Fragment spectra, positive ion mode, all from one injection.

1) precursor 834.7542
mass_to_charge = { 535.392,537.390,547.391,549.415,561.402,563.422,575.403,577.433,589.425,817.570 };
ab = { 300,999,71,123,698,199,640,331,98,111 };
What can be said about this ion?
Composition C52H100NO6+; not identified further. A better scan would help confirm this. Some main peaks are unassigned, so the spectrum may be mixed. RT = 1650 s

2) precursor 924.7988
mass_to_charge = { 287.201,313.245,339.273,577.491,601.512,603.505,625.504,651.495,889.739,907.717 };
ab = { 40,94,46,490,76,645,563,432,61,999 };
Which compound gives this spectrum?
Composition C59H106NO6+; not identified further. A better scan would help confirm this. Some main peaks are unassigned, so the spectrum may be mixed. RT = 1652 s

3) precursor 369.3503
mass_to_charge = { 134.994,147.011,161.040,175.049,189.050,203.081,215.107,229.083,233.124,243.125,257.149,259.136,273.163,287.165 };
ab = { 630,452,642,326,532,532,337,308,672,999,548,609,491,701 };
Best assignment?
Composition C27H45+; not identified further. A better scan would help confirm this. Some main peaks are unassigned, so the spectrum may be mixed. RT = 1652 s

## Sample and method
Sample origin: Homo sapiens
Instrument: LTQ Velos ETD
Clinical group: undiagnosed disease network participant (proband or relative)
Method: LC-MS/MS lipidomics positive mode
Material: blood plasma
Dataset: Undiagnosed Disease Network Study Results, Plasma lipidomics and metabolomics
